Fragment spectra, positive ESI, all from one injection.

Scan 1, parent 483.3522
> 33 % | 59.0499 [C3H7O+] 192.9418
8–33 % | 117.0913 [C6H13O2+] 101.0601 [C5H9O2+] 89.0603 [C4H9O2+] 57.0343 [C3H5O+]
≤ 8 % | 311.2580 133.0862 [C6H13O3+] 104.1075 71.0862 363.1991 90.9772 341.3053 115.0758 175.1334
-> [M+H]+ of C24H50O9; probably PPG (8), CC(O)COC(C)COC(C)COC(C)COC(C)COC(C)COC(C)COC(C)CO or a near isomer. Likely class: Organooxygen compounds. Estimated probability 0.79. tR 1901 s.
Structure candidates for C24H50O9 [M+H]+, most likely first: PPG (8), CC(O)COC(C)COC(C)COC(C)COC(C)COC(C)COC(C)COC(C)CO, p=21%; CC(O)COC(C)COC(C)COC(C)COCC(C)OCC(C)OCC(C)OCC(C)O, p=13%; something else, p=66%

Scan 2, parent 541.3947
> 33 % | 59.0499 [C3H7O+]
8–33 % | 89.0600 [C4H9O2+] 117.0913 [C6H13O2+] 101.0601 [C5H9O2+] 57.0344 [C3H5O+] 133.0859 [C6H13O3+]
≤ 8 % | 115.0756 [C6H11O2+] 513.0993 57.0706 [C4H9+]
-> [M+H]+ of C27H56O10; probably PPG (9), CC(O)COC(C)COC(C)COC(C)COC(C)COC(C)COC(C)COC(C)COC(C)CO or a near isomer. Likely class: Organooxygen compounds. Estimated probability 0.77. tR 1902 s.
Structure candidates for C27H56O10 [M+H]+, most likely first: PPG (9), CC(O)COC(C)COC(C)COC(C)COC(C)COC(C)COC(C)COC(C)COC(C)CO, p=50%; something else, p=50%

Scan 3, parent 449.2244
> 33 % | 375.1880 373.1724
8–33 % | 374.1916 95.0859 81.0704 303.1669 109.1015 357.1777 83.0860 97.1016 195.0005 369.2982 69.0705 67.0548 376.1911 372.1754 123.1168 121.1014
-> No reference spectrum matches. Candidate ion formulas, none certain: C18H33N4O9+ (78% of fragment height). Neutral losses: C6H10O4 to 303.1669. Fragments with one fitting formula: 123.1168 C9H15+, 121.1014 C9H13+, 109.1015 C8H13+, 97.1016 C7H13+, 95.0859 C7H11+, 83.0860 C6H11+, 81.0704 C6H9+, 69.0705 C5H9+, 67.0548 C5H7+. tR 1902 s.

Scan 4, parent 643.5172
> 33 % | 500.4826 [C34H62NO+] 262.2532 [C18H32N+]
8–33 % | 518.4943 [C34H64NO2+] 280.2634 59.0499 [C3H7O+] 501.4878 101.0599 [C5H9O2+] 89.0600
≤ 8 % | 95.0861 [C7H11+] 69.0706 [C5H9+] 109.1019 81.0705 71.0862 87.0447 67.0549 117.0918
-> [M+H]+ of C36H71N2O5P; a weak lead is CCCCCCCCCC=CCCC=CC(O)C(COP(=O)(O)CCN)NC(=O)CCCCCCCCCCCCCCC or something close to it. Likely class: Sphingolipids. Estimated probability 0.52. tR 1902 s.
Structure candidates for C36H71N2O5P [M+H]+, most likely first: CCCCCCCCCC=CCCC=CC(O)C(COP(=O)(O)CCN)NC(=O)CCCCCCCCCCCCCCC, p=37%; something else, p=63%

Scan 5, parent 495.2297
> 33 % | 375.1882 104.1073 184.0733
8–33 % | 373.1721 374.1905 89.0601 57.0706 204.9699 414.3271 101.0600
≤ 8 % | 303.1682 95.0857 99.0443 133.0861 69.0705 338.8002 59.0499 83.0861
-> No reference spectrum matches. Formula: undetermined. Fragments with one fitting formula: 133.0861 C6H13O3+, 104.1073 C5H14NO+, 101.0600 C5H9O2+, 99.0443 C5H7O2+, 95.0857 C7H11+, 89.0601 C4H9O2+, 83.0861 C6H11+, 69.0705 C5H9+, 59.0499 C3H7O+, 57.0706 C4H9+. Often a marker: 104.1073 (choline), 89.0601 (polyethylene glycol unit); isomers are possible. tR 1903 s.

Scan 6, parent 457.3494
> 33 % | 457.3491 [C24H50NaO6+ precursor]
≤ 8 % | 129.0527 [C4H10NaO3+] 59.0499 [C3H7O+] 90.9771 85.0289 [C4H5O2+] 117.0920 [C6H13O2+] 190.9906 57.0707 [C4H9+] 221.0516 347.2261
-> Ion C24H50NaO6+, likely [M+Na]+ of C24H50O6; structure open. This scan alone may not settle the call. Estimated probability 0.70. tR 1903 s.

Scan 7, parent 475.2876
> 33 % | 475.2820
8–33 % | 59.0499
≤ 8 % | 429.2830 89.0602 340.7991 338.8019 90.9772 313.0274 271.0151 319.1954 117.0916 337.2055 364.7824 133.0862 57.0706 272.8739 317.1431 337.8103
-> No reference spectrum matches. Formula: undetermined. Neutral losses: CH2O2 to 429.2830. Fragments with one fitting formula: 133.0862 C6H13O3+, 117.0916 C6H13O2+, 89.0602 C4H9O2+, 57.0706 C4H9+. Often a marker: 133.0862 (polyethylene glycol unit), 89.0602 (polyethylene glycol unit); isomers are possible. tR 1903 s.

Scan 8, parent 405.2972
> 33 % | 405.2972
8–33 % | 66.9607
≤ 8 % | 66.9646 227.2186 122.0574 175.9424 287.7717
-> The ion is C23H42NaO4+. Another ion of the same compound would help confirm this. tR 1903 s.

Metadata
Species: Vulcanidas insolatus
MS platform: Q Exactive
Preparation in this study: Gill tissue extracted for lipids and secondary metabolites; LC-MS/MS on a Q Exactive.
Material: gill tissue
Data set: Bathymodiolus comp
